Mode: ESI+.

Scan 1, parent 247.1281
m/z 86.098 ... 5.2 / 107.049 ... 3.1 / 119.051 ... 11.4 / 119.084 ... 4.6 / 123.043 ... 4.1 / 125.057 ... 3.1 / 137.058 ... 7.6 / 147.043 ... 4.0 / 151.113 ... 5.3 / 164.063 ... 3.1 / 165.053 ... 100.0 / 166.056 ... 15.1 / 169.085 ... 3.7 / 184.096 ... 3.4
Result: Ion formula probably C10H19N2O5+. This scan alone may not settle the call. Much of the strong signal is not assigned to this ion. RT = 0.9 min

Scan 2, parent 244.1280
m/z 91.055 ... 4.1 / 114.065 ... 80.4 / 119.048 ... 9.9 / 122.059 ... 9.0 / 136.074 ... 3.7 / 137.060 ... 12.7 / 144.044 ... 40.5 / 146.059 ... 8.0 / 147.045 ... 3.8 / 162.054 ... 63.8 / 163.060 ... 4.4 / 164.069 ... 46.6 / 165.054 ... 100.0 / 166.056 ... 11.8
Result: By mass alone: 137.060 C8H9O2+, 114.065 C4H8N3O+. No confident formula. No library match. RT = 1.0 min

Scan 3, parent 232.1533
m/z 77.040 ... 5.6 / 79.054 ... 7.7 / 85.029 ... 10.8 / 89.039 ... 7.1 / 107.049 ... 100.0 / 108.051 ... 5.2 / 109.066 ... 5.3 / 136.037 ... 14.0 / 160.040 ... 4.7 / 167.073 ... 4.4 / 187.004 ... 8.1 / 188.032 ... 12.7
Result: Ion formula probably C11H22NO4+. This scan alone may not settle the call. (p = 0.87). RT = 1.0 min.
Peak assignments: 107.049 = C7H7O+; 89.039 = C7H5+; 79.054 = C6H7+

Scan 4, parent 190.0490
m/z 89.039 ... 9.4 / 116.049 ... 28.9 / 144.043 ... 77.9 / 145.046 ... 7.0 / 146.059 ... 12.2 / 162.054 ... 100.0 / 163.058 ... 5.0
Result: [M+H]+ of C10H7NO3; best candidate, uncertain: Kynurenic acid, O=C(O)c1cc(=O)c2ccccc2[nH]1. Likely class: Quinolines and derivatives. (p = 0.70). RT = 2.0 min.
Peak assignments: 162.054 = C9H8NO2+ loss of CO; 146.059 = C9H8NO+ loss of CO2; 144.043 = C9H6NO+ loss of CH2O2; 116.049 = C8H6N+ loss of C2H2O3; 89.039 = C7H5+
Candidates for C10H7NO3 [M+H]+, with the chance of each: Kynurenic acid, O=C(O)c1cc(=O)c2ccccc2[nH]1, p=0.70; 8-hydroxy-2-quinolinecarboxylic acid, O=C(O)c1ccc2cccc(O)c2n1, p=0.05; other, p=0.25

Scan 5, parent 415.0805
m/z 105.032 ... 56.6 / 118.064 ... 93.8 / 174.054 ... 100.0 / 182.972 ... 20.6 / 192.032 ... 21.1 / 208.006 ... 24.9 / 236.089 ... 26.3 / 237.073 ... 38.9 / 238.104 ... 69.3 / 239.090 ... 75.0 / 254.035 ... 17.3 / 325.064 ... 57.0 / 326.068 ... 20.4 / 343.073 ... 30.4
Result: By mass alone: 118.064 C8H8N+. No confident formula. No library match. RT = 2.0 min

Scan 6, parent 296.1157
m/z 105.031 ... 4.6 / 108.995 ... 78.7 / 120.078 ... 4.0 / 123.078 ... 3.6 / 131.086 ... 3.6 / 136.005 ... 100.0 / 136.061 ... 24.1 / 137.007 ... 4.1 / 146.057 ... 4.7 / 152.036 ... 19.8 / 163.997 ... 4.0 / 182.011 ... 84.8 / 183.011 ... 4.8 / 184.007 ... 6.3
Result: C11H22NO6S+; most likely C11H21NO6S as [M+H]+. No structure assigned. Likely class: Carboxylic acids and derivatives. (p = 0.85). RT = 2.1 min.
Peak assignments: 183.011 = C8H7O3S+; 182.011 = C4H8NO5S+; 152.036 = C4H10NO3S+; 136.005 = C3H6NO3S+; 108.995 = C2H5O3S+
Candidates for C11H21NO6S [M+H]+, with the chance of each: CCCCCC(=O)CC(NCCS(=O)(=O)O)C(=O)O (in silico), p=0.19; other, p=0.81

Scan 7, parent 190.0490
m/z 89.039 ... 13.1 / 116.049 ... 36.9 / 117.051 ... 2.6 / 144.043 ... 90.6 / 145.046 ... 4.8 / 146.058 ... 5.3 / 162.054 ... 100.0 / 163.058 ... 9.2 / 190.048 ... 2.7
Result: [M+H]+ of C10H7NO3; best candidate, uncertain: Kynurenic acid, O=C(O)c1cc(=O)c2ccccc2[nH]1. (p = 0.70). RT = 2.2 min.
Peak assignments: 190.048 = C10H8NO3+ (precursor); 162.054 = C9H8NO2+ loss of CO; 144.043 = C9H6NO+ loss of CH2O2; 116.049 = C8H6N+ loss of C2H2O3; 89.039 = C7H5+
Candidates for C10H7NO3 [M+H]+, with the chance of each: Kynurenic acid, O=C(O)c1cc(=O)c2ccccc2[nH]1, p=0.70; 8-hydroxy-2-quinolinecarboxylic acid, O=C(O)c1ccc2cccc(O)c2n1, p=0.05; other, p=0.25

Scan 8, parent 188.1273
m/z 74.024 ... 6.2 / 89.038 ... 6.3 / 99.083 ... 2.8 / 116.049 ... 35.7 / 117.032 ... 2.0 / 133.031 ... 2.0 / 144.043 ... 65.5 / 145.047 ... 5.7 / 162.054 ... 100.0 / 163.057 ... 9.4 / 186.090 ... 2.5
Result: Ion formula probably C9H18NO3+. This spectrum alone may not be enough to confirm it. Much of the strong signal is not assigned to this ion. RT = 2.2 min

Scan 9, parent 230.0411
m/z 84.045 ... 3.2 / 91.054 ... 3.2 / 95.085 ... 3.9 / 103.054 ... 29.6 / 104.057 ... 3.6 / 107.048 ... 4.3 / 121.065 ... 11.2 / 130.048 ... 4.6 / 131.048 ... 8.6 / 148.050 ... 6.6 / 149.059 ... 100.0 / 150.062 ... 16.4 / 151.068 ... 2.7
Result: By mass alone: 121.065 C8H9O+, 103.054 C8H7+. Ranked ion formulas (unconfirmed): C5H13NO7P+ 0.13. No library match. RT = 2.2 min

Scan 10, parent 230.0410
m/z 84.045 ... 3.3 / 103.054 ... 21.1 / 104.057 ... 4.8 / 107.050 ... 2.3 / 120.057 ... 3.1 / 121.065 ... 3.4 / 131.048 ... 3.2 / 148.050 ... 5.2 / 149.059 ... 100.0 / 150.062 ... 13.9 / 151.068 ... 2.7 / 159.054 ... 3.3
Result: By mass alone: 103.054 C8H7+. Ranked ion formulas (unconfirmed): C5H13NO7P+ 0.11. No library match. RT = 2.2 min

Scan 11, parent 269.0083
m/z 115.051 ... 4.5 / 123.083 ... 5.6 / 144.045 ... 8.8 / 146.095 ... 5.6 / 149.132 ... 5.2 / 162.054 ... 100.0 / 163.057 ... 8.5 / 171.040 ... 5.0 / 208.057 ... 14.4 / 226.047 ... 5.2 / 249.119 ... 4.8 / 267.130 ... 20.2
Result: No confident formula. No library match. RT = 2.3 min

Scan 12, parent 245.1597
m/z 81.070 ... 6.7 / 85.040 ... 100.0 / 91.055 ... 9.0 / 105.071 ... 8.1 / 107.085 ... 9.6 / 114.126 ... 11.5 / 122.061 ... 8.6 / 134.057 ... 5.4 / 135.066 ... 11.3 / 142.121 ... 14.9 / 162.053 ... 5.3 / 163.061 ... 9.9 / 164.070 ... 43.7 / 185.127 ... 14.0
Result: By mass alone: 85.040 C3H5N2O+. Ranked ion formulas (unconfirmed): C10H21N4O3+ 0.11. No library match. RT = 2.5 min

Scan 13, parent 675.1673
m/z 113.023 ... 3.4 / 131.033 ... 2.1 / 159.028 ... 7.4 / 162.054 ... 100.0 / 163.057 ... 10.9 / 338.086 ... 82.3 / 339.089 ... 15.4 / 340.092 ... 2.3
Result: Ion formula probably C30H31N2O16+. (p = 0.67). RT = 2.7 min.
Peak assignments: 338.086 = C15H16NO8+; 162.054 = C9H8NO2+; 159.028 = C6H7O5+

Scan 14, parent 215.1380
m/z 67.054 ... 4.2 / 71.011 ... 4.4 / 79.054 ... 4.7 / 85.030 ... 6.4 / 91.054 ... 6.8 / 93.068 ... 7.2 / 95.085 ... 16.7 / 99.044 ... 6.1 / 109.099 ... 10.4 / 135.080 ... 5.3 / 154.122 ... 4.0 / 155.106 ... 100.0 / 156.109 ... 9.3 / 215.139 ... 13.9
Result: C10H19N2O3+; most likely C10H18N2O3 as [M+H]+. No structure assigned. (p = 0.77). RT = 2.8 min.
Peak assignments: 215.139 = C10H19N2O3+ (precursor); 155.106 = C9H15O2+ loss of CH4N2O; 135.080 = C9H11O+ loss of CH8N2O2; 99.044 = C5H7O2+; 95.085 = C7H11+; 91.054 = C7H7+; 79.054 = C6H7+; 67.054 = C5H7+
Candidates for C10H18N2O3 [M+H]+, with the chance of each: Dethiobiotin, CC1NC(=O)NC1CCCCCC(=O)O, p=0.14; methyl 3-[(carbamoylamino)methyl]-4-methylhex-2-enoate, CCC(C)C(=CC(=O)OC)CNC(N)=O, p=0.04; 2-[4-[(carbamoylamino)methyl]cyclohexyl]acetic acid, NC(=O)NCC1CCC(CC(=O)O)CC1, p=0.03; other, p=0.79

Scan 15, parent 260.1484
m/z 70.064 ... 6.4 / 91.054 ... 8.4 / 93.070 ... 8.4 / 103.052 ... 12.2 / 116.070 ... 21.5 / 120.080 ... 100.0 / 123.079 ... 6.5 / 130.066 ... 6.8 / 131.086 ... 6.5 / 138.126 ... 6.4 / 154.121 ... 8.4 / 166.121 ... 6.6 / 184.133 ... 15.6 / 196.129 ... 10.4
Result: Ion formula probably C12H22NO5+. (p = 0.65). RT = 2.8 min.
Peak assignments: 184.133 = C10H18NO2+ loss of C2H4O3; 166.121 = C10H16NO+ loss of C2H6O4; 154.121 = C9H16NO+; 131.086 = C10H11+; 123.079 = C8H11O+; 120.080 = C8H10N+; 116.070 = C5H10NO2+; 93.070 = C7H9+; 91.054 = C7H7+; 70.064 = C4H8N+

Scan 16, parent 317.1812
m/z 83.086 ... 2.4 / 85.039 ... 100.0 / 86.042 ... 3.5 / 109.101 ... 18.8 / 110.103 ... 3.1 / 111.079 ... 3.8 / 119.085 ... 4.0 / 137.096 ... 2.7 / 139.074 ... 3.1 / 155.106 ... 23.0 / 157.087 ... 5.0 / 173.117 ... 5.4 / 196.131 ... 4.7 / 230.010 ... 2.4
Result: Ion formula probably C13H25N4O5+. This spectrum alone may not be enough to confirm it. (p = 0.72). RT = 2.8 min.
Peak assignments: 196.131 = C11H18NO2+; 173.117 = C9H17O3+; 155.106 = C9H15O2+; 109.101 = C8H13+; 85.039 = C3H5N2O+

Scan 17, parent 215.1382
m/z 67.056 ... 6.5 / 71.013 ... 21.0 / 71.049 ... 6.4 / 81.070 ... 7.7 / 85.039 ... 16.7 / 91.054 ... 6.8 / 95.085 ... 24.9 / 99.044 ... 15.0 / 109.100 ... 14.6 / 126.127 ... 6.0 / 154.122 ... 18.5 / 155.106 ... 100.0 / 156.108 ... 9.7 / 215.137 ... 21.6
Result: [M+H]+ of C10H18N2O3; best candidate, uncertain: Dethiobiotin, CC1NC(=O)NC1CCCCCC(=O)O. (p = 0.57). RT = 3.0 min.
Peak assignments: 215.137 = C10H19N2O3+ (precursor); 155.106 = C9H15O2+ loss of CH4N2O; 154.122 = C9H16NO+ loss of CH3NO2; 126.127 = C8H16N+ loss of C2H3NO3; 109.100 = C8H13+; 99.044 = C5H7O2+; 95.085 = C7H11+; 91.054 = C7H7+; 85.039 = C3H5N2O+; 81.070 = C6H9+; 71.049 = C4H7O+; 71.013 = C3H3O2+
Candidates for C10H18N2O3 [M+H]+, with the chance of each: Dethiobiotin, CC1NC(=O)NC1CCCCCC(=O)O, p=0.57; other, p=0.43

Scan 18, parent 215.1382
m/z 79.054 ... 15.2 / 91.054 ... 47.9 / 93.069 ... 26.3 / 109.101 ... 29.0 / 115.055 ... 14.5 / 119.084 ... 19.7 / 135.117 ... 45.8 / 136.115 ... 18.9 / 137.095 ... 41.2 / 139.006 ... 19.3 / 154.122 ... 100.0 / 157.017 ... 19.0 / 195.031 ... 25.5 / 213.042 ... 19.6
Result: Ion formula probably C10H19N2O3+. (p = 0.55). RT = 3.2 min.
Peak assignments: 154.122 = C9H16NO+ loss of CH3NO2; 137.095 = C9H13O+ loss of CH6N2O2; 119.084 = C9H11+ loss of CH8N2O3; 109.101 = C8H13+; 93.069 = C7H9+; 91.054 = C7H7+; 79.054 = C6H7+
Candidates for C10H18N2O3 [M+H]+, with the chance of each: 2-[1-[(carbamoylamino)methyl]cyclohexyl]acetic acid, NC(=O)NCC1(CC(=O)O)CCCCC1, p=0.14; Dethiobiotin, CC1NC(=O)NC1CCCCCC(=O)O, p=0.03; other, p=0.83

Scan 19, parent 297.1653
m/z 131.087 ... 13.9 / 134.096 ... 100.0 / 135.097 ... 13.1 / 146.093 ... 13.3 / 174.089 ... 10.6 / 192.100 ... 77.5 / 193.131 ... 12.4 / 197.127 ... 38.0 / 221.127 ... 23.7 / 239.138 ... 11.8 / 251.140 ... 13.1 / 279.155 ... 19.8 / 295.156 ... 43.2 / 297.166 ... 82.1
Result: No confident formula. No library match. RT = 3.2 min

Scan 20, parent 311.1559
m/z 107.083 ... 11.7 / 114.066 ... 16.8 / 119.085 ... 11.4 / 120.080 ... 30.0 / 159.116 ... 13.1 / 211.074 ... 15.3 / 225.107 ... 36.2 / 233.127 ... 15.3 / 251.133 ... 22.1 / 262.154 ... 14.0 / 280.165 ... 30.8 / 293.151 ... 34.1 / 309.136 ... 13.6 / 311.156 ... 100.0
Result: By mass alone: 159.116 C12H15+, 120.080 C8H10N+, 119.085 C9H11+. Possible markers: 120.080 (phenylalanine immonium). No confident formula. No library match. RT = 3.3 min

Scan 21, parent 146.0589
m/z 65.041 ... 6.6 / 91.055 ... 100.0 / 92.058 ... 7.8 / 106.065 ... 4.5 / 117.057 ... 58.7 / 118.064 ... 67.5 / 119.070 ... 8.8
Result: Ion formula C9H8NO+; adduct and structure open. Likely class: Indoles and derivatives. This scan alone may not settle the call. (p = 0.91). RT = 3.4 min.
Peak assignments: 118.064 = C8H8N+ loss of CO; 117.057 = C8H7N+•

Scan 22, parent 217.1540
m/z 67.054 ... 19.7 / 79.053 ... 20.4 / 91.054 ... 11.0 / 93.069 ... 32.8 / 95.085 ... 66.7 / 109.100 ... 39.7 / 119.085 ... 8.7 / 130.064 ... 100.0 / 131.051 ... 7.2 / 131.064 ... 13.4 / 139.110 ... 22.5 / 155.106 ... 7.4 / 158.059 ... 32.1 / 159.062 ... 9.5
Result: Ion formula probably C10H21N2O3+. This spectrum alone may not be enough to confirm it. (p = 0.82). RT = 3.4 min.
Peak assignments: 155.106 = C9H15O2+ loss of CH6N2O; 139.110 = C9H15O+ loss of CH6N2O2; 119.085 = C9H11+ loss of CH10N2O3; 109.100 = C8H13+; 95.085 = C7H11+; 93.069 = C7H9+; 91.054 = C7H7+; 79.053 = C6H7+; 67.054 = C5H7+

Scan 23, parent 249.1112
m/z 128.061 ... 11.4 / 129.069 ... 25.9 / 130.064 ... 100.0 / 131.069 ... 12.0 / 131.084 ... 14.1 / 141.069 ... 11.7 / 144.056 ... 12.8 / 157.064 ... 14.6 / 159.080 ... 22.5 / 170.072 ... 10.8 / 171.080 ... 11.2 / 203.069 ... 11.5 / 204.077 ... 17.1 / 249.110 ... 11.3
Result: Ion formula probably C14H17O4+. (p = 0.83). RT = 3.5 min.
Peak assignments: 249.110 = C14H17O4+ (precursor); 204.077 = C12H12O3+•; 203.069 = C12H11O3+ loss of C2H6O; 171.080 = C12H11O+ loss of C2H6O3; 170.072 = C12H10O+•; 159.080 = C11H11O+ loss of C3H6O3; 157.064 = C11H9O+ loss of C3H8O3; 144.056 = C10H8O+•; 141.069 = C11H9+; 129.069 = C10H9+; 128.061 = C10H8+•

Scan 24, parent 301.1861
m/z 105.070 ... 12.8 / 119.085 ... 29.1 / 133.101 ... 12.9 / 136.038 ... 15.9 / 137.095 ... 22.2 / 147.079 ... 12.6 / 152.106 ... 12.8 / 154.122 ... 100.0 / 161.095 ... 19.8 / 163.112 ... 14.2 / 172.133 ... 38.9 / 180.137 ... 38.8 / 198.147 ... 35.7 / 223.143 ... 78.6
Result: By mass alone: 172.133 C9H18NO2+, 154.122 C9H16NO+. Ranked ion formulas (unconfirmed): C13H25N4O4+ 0.19. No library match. RT = 3.5 min

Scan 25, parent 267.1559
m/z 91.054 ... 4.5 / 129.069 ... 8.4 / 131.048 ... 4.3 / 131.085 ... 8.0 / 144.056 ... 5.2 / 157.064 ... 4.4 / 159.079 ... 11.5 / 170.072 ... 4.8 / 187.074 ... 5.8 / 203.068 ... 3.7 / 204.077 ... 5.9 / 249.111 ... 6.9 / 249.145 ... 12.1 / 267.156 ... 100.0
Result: Ion formula C13H24NaO4+; adduct and structure open. Another ion of the same compound would help confirm this. RT = 3.5 min

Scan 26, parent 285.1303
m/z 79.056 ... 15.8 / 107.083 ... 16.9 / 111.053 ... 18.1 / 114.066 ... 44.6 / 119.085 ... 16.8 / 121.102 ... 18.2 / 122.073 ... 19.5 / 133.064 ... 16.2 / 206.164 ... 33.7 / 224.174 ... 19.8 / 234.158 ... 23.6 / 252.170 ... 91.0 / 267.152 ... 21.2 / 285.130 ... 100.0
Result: By mass alone: 119.085 C9H11+. No confident formula. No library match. RT = 3.6 min

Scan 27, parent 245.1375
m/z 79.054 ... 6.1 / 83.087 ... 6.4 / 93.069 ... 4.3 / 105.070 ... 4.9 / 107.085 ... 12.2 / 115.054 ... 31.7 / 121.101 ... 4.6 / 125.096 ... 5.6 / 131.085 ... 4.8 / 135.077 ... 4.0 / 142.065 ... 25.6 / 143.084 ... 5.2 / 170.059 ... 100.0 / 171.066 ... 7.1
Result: Ion formula probably C12H21O5+. This spectrum alone may not be enough to confirm it. RT = 3.6 min

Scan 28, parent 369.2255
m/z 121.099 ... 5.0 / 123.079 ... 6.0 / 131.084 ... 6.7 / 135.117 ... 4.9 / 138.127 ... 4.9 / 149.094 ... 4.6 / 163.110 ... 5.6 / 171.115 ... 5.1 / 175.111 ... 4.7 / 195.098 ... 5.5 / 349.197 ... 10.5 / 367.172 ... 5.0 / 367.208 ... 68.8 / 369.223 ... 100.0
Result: Ion formula probably C20H33O6+. RT = 3.9 min

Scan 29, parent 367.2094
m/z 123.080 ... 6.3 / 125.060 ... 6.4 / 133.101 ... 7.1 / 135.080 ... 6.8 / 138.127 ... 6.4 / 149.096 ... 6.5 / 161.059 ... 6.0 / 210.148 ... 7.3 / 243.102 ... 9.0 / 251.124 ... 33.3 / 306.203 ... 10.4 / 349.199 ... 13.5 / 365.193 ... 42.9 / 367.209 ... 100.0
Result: Ion formula probably C20H31O6+. RT = 3.9 min

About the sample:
Species: Mus musculus
Mass spectrometer: maXis
Preparation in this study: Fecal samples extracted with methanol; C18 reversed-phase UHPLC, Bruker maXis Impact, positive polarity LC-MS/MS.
Sample metadata: material: feces; method: C18 RP-UHPLC, positive mode, maXis Impact; extract: methanol
Title: SEED Mouse Fecal
